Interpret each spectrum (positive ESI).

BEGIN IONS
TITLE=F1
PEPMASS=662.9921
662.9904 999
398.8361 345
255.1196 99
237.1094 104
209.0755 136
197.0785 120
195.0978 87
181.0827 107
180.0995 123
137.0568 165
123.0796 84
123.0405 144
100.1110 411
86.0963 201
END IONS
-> By mass alone: 100.1110 C6H14N+, 86.0963 C5H12N+. Possible markers: 86.0963 (leucine or isoleucine immonium). RT 5.5 min.

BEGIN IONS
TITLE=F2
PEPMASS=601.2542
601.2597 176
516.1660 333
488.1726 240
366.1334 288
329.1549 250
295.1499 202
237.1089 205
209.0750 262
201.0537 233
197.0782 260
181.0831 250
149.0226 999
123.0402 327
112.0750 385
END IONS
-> Unknown. RT 7.1 min.

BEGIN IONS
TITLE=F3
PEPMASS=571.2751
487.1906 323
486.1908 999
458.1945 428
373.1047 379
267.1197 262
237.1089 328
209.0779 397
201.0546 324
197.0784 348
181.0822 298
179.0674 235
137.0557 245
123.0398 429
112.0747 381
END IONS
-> Ion C34H39N2O6+, likely [M+H]+ of C34H38N2O6; structure open. A better scan would help confirm this. RT 7.0 min.
Candidates for C34H38N2O6 [M+H]+, with the chance of each: O=C(C1C=CC(c2ccc3c(c2)OCO3)C(C=Cc2ccc3c(c2)OCO3)C1C(=O)N1CCCCC1)N1CCCCC1: 0.18 | O=C(C1C=CC(c2ccc3c(c2)OCO3)C(C(=O)N2CCCCC2)C1C=Cc1ccc2c(c1)OCO2)N1CCCCC1: 0.08 | Pipercyclobutanamide A(rel), O=C(C=CC1C(C=Cc2ccc3c(c2)OCO3)C(C(=O)N2CCCCC2)C1c1ccc2c(c1)OCO2)N1CCCCC1: 0.03 | O=C(C=CC1C(c2ccc3c(c2)OCO3)C=CC(C(=O)N2CCCCC2)C1c1ccc2c(c1)OCO2)N1CCCCC1: 0.03 | none of these: 0.68
Peaks: 112.0747 C6H10NO+ | 267.1197 C14H19O5+ | 373.1047 C23H17O5+ | 458.1945 C28H28NO5+

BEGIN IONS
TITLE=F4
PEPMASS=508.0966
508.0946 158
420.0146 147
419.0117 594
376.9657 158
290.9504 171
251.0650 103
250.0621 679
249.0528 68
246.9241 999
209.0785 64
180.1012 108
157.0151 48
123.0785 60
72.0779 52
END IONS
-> Ranked ion formulas (unconfirmed): C20H24NNaO11P+ 0.25. RT 5.2 min.

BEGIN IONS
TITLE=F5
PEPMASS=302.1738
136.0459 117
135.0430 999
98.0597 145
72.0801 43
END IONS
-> [M+H]+ of C18H23NO3; best candidate, uncertain: Piperamide-C7:1, O=C(CCCCC=Cc1ccc2c(c1)OCO2)N1CCCC1. Likely class: Benzodioxoles. RT 6.2 min.
Candidates for C18H23NO3 [M+H]+, with the chance of each: Piperamide-C7:1, O=C(CCCCC=Cc1ccc2c(c1)OCO2)N1CCCC1: 0.58 | CC(=CCC(=O)N1CCCC1)CCc1ccc2c(c1)OCO2 (in silico): 0.03 | none of these: 0.39
Peaks: 72.0801 C4H10N+ | 98.0597 C5H8NO+ | 135.0430 C8H7O2+

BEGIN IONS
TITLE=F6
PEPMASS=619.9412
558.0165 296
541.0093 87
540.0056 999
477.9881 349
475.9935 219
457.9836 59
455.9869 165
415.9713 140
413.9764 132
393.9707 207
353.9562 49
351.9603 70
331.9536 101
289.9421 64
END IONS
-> Reads as inorganic or metal-containing ion. RT 5.1 min.

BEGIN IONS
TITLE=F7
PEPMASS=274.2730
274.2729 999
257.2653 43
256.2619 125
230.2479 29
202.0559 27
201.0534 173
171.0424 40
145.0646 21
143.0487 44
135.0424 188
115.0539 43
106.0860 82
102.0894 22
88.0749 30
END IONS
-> The ion is C16H36NO2+. RT 5.8 min.

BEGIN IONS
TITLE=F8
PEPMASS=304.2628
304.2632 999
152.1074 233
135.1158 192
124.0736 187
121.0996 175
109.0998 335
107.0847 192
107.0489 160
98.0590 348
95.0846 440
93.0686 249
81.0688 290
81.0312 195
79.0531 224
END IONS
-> Best ion formula, uncertain: C20H34NO+. RT 8.4 min.
Peaks: 79.0531 C6H7+ | 81.0688 C6H9+ | 93.0686 C7H9+ | 95.0846 C7H11+ | 98.0590 C5H8NO+ | 107.0489 C7H7O+ | 107.0847 C8H11+ | 109.0998 C8H13+ | 121.0996 C9H13+ | 135.1158 C10H15+ | 304.2632 C20H34NO+ precursor

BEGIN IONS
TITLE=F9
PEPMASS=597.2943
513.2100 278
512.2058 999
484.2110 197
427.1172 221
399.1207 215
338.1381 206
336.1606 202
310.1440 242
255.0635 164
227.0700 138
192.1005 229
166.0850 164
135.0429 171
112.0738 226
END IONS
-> Ion C36H41N2O6+, likely [M+H]+ of C36H40N2O6; structure open. Likely class: Benzodioxoles. RT 7.5 min.
Peaks: 112.0738 C6H10NO+ | 135.0429 C8H7O2+ | 166.0850 C9H12NO2+ | 192.1005 C11H14NO2+ | 227.0700 C17H9N+• | 255.0635 C15H11O4+ | 310.1440 C22H18N2+• | 336.1606 C24H20N2+• | 399.1207 C25H19O5+

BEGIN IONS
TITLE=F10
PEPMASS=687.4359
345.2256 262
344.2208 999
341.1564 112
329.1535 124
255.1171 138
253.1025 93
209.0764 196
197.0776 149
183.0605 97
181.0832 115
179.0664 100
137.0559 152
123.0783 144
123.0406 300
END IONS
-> Best ion formula, uncertain: C42H59N2O6+. Another ion of the same compound would help confirm this. RT 7.3 min.

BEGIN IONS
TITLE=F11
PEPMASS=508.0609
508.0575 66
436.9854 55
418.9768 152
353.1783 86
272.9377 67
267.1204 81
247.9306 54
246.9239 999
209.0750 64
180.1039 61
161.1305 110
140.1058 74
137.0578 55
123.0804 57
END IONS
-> By mass alone: 161.1305 C12H17+. RT 5.0 min.

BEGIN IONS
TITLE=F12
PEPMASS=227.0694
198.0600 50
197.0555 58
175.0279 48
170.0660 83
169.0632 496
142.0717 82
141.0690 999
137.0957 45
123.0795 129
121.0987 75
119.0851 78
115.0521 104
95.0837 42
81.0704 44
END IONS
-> Best ion formula, uncertain: C14H11O3+. The call may need more than this one scan. RT 6.6 min.
Candidates, with the chance of each: O=C1C=CCC(C=Cc2ccc3c(c2)OCO3)O1 as [M+H-H2O]+: 0.07 | 3-(1,3-benzodioxol-5-yl)benzaldehyde, O=Cc1cccc(-c2ccc3c(c2)OCO3)c1 as [M+H]+: 0.04 | 6-phenyl-1,3-benzodioxole-5-carbaldehyde, O=Cc1cc2c(cc1-c1ccccc1)OCO2 as [M+H]+: 0.03 | 4-(1,3-benzodioxol-5-yl)benzaldehyde, O=Cc1ccc(-c2ccc3c(c2)OCO3)cc1 as [M+H]+: 0.03 | 7-(1,3-benzodioxol-5-yl)hepta-2,4,6-trienoic acid, O=C(O)C=CC=CC=Cc1ccc2c(c1)OCO2 as [M+H-H2O]+: 0.03 | none of these: 0.80
Peaks: 141.0690 C11H9+ (loss of C3H2O3) | 169.0632 C12H9O+ (loss of C2H2O2)

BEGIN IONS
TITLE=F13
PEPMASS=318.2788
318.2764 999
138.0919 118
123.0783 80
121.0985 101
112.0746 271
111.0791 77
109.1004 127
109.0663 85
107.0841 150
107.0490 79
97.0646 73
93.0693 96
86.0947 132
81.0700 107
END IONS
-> The ion is C21H36NO+. RT 8.8 min.

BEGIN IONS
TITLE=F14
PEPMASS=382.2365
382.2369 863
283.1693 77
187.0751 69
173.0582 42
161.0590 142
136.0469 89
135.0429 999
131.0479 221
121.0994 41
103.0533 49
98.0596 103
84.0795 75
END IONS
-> Tentatively O=C(C=CC=CCCCCCCC=Cc1ccc2c(c1)OCO2)N1CCCC1 or a related isomer (C24H31NO3, [M+H]+). Likely class: Benzodioxoles. RT 7.9 min.
Candidates for C24H31NO3 [M+H]+, with the chance of each: O=C(C=CC=CCCCCCCC=Cc1ccc2c(c1)OCO2)N1CCCC1: 0.59 | CC(C)CNC(=O)C=CC=CCCCCC=CC=Cc1ccc2c(c1)OCO2 (in silico): 0.03 | none of these: 0.38
Peaks: 84.0795 C5H10N+ | 98.0596 C5H8NO+ | 103.0533 C8H7+ | 121.0994 C9H13+ | 131.0479 C9H7O+ | 135.0429 C8H7O2+ | 161.0590 C10H9O2+ | 173.0582 C11H9O2+ | 187.0751 C12H11O2+ | 382.2369 C24H32NO3+ precursor

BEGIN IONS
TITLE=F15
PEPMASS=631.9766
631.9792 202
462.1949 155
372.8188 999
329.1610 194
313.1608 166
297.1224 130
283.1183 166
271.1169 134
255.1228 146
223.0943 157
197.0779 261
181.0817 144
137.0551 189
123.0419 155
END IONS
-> No annotation. RT 5.6 min.

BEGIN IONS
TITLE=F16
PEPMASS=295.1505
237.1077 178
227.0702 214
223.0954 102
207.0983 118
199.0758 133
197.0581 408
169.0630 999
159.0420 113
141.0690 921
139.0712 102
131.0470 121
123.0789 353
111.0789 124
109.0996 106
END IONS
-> By mass alone: 141.0690 C11H9+, 109.0996 C8H13+. RT 6.2 min.

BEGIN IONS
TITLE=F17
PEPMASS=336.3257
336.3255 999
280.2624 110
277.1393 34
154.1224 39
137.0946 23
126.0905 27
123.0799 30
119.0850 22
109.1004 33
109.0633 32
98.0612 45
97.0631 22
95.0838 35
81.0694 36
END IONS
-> Probably FA 18:2 amide of isobutylamine, C22H41NO, as [M+H]+. RT 9.4 min.
Peaks: 81.0694 C6H9+ | 97.0631 C6H9O+ | 109.0633 C7H9O+ | 109.1004 C8H13+ | 119.0850 C9H11+ | 126.0905 C7H12NO+ | 137.0946 C9H13O+ | 154.1224 C9H16NO+ | 280.2624 C18H34NO+ (loss of C4H8) | 336.3255 C22H42NO+ precursor

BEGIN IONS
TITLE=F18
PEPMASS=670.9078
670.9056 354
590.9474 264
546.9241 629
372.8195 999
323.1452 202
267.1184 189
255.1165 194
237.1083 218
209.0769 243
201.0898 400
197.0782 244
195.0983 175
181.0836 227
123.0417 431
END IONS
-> Losses from the precursor: SO3 to 590.9474. RT 7.0 min.

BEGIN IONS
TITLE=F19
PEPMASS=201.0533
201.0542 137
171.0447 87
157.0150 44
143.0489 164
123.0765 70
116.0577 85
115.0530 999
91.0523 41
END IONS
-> The ion is C12H9O3+. Likely class: Benzodioxoles. RT 6.1 min.
Candidates, with the chance of each: Piperic Acid, O=C(O)C=CC=Cc1ccc2c(c1)OCO2 as [M+H-H2O]+: 0.30 | 4-(1,3-benzodioxol-5-ylmethylidene)cyclobut-2-en-1-one, O=C1C=CC1=Cc1ccc2c(c1)OCO2 as [M+H]+: 0.03 | none of these: 0.67
Peaks: 115.0530 C9H7+ (loss of C3H2O3) | 143.0489 C10H7O+ (loss of C2H2O2) | 201.0542 C12H9O3+ precursor

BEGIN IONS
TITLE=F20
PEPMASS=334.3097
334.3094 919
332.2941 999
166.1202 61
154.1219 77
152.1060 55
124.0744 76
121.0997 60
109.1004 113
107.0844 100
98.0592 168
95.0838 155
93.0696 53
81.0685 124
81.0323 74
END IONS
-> The ion is C22H40NO+. RT 9.0 min.

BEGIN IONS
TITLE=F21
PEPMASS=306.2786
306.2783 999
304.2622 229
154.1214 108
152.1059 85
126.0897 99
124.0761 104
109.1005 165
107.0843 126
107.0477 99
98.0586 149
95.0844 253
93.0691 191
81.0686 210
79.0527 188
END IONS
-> Ion C20H36NO+, likely [M+H]+ of C20H35NO; structure open. RT 8.4 min.
Peaks: 79.0527 C6H7+ | 81.0686 C6H9+ | 93.0691 C7H9+ | 95.0844 C7H11+ | 98.0586 C5H8NO+ | 107.0477 C7H7O+ | 107.0843 C8H11+ | 109.1005 C8H13+ | 126.0897 C7H12NO+ | 152.1059 C9H14NO+ | 154.1214 C9H16NO+ | 306.2783 C20H36NO+ precursor

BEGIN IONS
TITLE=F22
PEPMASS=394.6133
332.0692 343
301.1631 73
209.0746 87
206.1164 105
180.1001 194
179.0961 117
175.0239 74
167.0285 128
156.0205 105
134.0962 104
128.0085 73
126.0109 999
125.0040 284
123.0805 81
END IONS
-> By mass alone: 134.0962 C9H12N+. RT 4.9 min.

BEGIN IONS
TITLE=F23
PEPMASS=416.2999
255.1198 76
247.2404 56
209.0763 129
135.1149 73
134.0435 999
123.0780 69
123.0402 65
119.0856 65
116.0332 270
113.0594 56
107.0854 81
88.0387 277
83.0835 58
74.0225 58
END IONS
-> [M+H]+ of C22H41NO6; probably 2-(12-hydroxyoctadecanoylamino)butanedioic acid, CCCCCCC(O)CCCCCCCCCCC(=O)NC(CC(=O)O)C(=O)O or a near isomer. Likely class: Carboxylic acids and derivatives. RT 6.7 min.
Candidates for C22H41NO6 [M+H]+, with the chance of each: 2-(12-hydroxyoctadecanoylamino)butanedioic acid, CCCCCCC(O)CCCCCCCCCCC(=O)NC(CC(=O)O)C(=O)O: 0.70 | none of these: 0.30
Peaks: 74.0225 C2H4NO2+ | 88.0387 C3H6NO2+ | 107.0854 C8H11+ | 113.0594 C6H9O2+ | 116.0332 C4H6NO3+ | 119.0856 C9H11+ | 134.0435 C4H8NO4+ | 135.1149 C10H15+ | 247.2404 C18H31+

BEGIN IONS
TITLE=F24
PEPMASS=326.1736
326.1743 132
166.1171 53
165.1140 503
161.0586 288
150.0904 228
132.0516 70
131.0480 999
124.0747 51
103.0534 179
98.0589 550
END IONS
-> [M+H]+ of C20H23NO3, probably O=C(C=CC=CCCC=Cc1ccc2c(c1)OCO2)N1CCCC1. Likely class: Benzodioxoles. RT 6.6 min.
Candidates for C20H23NO3 [M+H]+, with the chance of each: O=C(C=CC=CCCC=Cc1ccc2c(c1)OCO2)N1CCCC1: 0.70 | none of these: 0.30
Peaks: 98.0589 C5H8NO+ (piece *C(=O)N1CCCC1) | 103.0534 C8H7+ | 124.0747 C7H10NO+ (piece *C=CC(=O)N1CCCC1) | 131.0480 C9H7O+ | 150.0904 C9H12NO+ (piece *C=CC=CC(=O)N1CCCC1) | 161.0586 C10H9O2+ (piece *CC=Cc1ccc2c(c1)OCO2) | 165.1140 C10H15NO+• | 326.1743 C20H24NO3+ precursor

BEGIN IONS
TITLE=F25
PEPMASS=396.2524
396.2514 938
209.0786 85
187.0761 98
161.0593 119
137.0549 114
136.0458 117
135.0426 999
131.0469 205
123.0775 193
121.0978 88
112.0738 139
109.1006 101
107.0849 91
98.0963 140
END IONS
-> Tentatively Piperchabamide c, O=C(C=CC=CCCCCCCC=Cc1ccc2c(c1)OCO2)N1CCCCC1 or a related isomer (C25H33NO3, [M+H]+). Likely class: Benzodioxoles. RT 8.2 min.
Candidates for C25H33NO3 [M+H]+, with the chance of each: Piperchabamide c, O=C(C=CC=CCCCCCCC=Cc1ccc2c(c1)OCO2)N1CCCCC1: 0.23 | none of these: 0.77
Peaks: 98.0963 C6H12N+ | 107.0849 C8H11+ | 109.1006 C8H13+ | 112.0738 C6H10NO+ | 135.0426 C8H7O2+ | 161.0593 C10H9O2+ | 396.2514 C25H34NO3+ precursor

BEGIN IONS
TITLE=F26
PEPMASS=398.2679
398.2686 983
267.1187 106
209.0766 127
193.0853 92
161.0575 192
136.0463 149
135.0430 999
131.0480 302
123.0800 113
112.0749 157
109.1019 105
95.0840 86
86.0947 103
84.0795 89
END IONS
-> Ranked ion formulas (unconfirmed): C25H36NO3+ 0.63. If right, neutral C25H35NO3, [M+H]+. If C25H36NO3+: peaks explained: 193.0853 C11H13O3+, 161.0575 C10H9O2+, 135.0430 C8H7O2+, 131.0480 C9H7O+, 112.0749 C6H10NO+, 95.0840 C7H11+, 84.0795 C5H10N+. RT 8.4 min.

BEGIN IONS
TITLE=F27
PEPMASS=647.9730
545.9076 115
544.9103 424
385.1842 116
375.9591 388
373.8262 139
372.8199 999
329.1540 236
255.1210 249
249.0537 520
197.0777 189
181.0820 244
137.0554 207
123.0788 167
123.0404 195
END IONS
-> No annotation. RT 6.4 min.

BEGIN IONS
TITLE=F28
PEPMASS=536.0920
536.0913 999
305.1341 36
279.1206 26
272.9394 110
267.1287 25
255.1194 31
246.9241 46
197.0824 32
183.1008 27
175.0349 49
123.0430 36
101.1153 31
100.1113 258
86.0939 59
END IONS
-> By mass alone: 100.1113 C6H14N+. RT 5.2 min.

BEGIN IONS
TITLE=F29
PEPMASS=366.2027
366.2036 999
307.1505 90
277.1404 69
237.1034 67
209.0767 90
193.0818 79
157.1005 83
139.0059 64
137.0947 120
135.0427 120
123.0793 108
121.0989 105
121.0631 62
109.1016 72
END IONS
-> [M+Na]+ of C21H29NO3, probably Piperolein B, O=C(CCCCCCC=Cc1ccc2c(c1)OCO2)N1CCCCC1. Likely class: Benzodioxoles. Another ion of the same compound would help confirm this. RT 7.3 min.
Peaks: 121.0631 C8H9O+ | 135.0427 C8H7O2+ | 137.0947 C9H13O+ | 157.1005 C12H13+ | 193.0818 C9H14NaO3+ | 277.1404 C17H20NNaO+• | 307.1505 C18H22NNaO2+• | 366.2036 C21H29NNaO3+ precursor

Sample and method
Study organism: Homo sapiens
Instrument: maXis
Preparation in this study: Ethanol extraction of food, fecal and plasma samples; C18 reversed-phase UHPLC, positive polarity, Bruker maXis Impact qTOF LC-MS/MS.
Extract: ethanol
Method: C18 RP-UHPLC, positive polarity, Bruker maXis Impact
Study: CIAO C18-LC-MS/MS Positive Polarity
MassIVE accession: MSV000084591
